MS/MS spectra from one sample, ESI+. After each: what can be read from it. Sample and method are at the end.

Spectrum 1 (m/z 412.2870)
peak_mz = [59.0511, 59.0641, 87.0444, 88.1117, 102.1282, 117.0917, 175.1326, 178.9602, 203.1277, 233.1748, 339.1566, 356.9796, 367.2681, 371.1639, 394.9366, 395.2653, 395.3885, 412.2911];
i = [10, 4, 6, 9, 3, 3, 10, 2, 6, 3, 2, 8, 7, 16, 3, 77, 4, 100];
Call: By mass alone: 88.1117 C5H14N+, 87.0444 C4H7O2+. Formula: undetermined. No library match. Retention time: 813 s.

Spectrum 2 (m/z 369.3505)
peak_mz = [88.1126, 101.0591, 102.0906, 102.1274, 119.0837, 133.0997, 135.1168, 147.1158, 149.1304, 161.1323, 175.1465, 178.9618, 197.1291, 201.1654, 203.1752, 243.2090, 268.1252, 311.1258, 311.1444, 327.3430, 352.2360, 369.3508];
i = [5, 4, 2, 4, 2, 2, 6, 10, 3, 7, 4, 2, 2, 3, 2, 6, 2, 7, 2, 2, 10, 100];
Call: Tentative composition C27H45+. The call may need more than this one scan. Retention time: 840 s.

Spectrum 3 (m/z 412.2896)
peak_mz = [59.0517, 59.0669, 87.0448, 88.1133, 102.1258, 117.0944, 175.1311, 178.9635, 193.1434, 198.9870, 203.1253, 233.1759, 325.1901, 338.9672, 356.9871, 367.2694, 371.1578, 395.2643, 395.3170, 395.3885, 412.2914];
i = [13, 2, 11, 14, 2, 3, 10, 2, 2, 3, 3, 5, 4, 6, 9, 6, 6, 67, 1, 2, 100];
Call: Neutral losses: NH3 to 395.2643. Formula candidates: C19H42NO8+, score 0.64. If C19H42NO8+: assigned ions: 395.2643 C19H39O8+, 367.2694 C18H39O7+, 233.1759 C12H25O4+, 87.0448 C4H7O2+. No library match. Retention time: 908 s.

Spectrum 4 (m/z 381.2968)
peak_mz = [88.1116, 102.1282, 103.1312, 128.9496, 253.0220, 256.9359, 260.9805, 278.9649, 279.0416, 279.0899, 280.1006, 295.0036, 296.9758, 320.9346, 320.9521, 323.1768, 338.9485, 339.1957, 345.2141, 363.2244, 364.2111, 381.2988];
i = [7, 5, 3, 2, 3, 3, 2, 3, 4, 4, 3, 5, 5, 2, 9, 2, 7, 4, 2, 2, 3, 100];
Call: By mass alone: 102.1282 C6H16N+, 88.1116 C5H14N+. Formula: undetermined. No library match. Retention time: 819 s.

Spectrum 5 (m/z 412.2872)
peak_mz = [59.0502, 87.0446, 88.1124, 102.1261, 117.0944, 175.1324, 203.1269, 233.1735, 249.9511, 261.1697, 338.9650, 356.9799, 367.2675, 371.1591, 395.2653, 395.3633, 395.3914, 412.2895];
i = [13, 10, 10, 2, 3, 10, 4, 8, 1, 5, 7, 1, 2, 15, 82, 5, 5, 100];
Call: By mass alone: 88.1124 C5H14N+, 87.0446 C4H7O2+, 59.0502 C3H7O+. Formula: undetermined. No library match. Retention time: 872 s.

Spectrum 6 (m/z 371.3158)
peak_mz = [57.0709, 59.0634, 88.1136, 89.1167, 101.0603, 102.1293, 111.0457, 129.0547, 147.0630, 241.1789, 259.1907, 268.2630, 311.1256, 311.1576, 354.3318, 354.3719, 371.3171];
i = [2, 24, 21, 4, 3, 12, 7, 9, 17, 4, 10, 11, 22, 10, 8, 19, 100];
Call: Tentative composition C22H43O4+. The call may need more than this one scan. Retention time: 807 s.

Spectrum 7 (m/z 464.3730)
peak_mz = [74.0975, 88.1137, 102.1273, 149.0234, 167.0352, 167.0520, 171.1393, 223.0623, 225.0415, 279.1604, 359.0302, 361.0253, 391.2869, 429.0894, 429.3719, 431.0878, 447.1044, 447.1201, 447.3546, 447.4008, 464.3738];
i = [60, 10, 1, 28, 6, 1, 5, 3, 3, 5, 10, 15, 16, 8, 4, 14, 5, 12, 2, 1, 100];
ann = ["C4H12N+", "", "", "C8H5O3+", "C8H7O4+", "", "C10H19O2+", "", "", "C16H23O4+", "", "", "C24H39O4+ loss of C4H11N", "", "", "", "", "", "", "", "C28H50NO4+ precursor"]
Call: Tentative composition C28H50NO4+. Confidence 0.87. Retention time: 849 s.

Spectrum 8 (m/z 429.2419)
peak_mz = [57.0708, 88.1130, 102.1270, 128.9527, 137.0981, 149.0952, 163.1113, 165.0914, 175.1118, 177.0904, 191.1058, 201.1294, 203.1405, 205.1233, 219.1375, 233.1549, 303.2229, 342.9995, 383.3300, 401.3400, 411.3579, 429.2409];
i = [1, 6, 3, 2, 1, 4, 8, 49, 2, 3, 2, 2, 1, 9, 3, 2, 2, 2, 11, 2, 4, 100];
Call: By mass alone: 102.1270 C6H16N+, 88.1130 C5H14N+. Formula candidates: C21H37N2O5S+, score 0.11. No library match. Retention time: 905 s.

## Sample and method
Organism or sample type: Mus musculus
Treatment: maternal Western diet plus BPA
Material: plasma
Time: 10 months
Dataset: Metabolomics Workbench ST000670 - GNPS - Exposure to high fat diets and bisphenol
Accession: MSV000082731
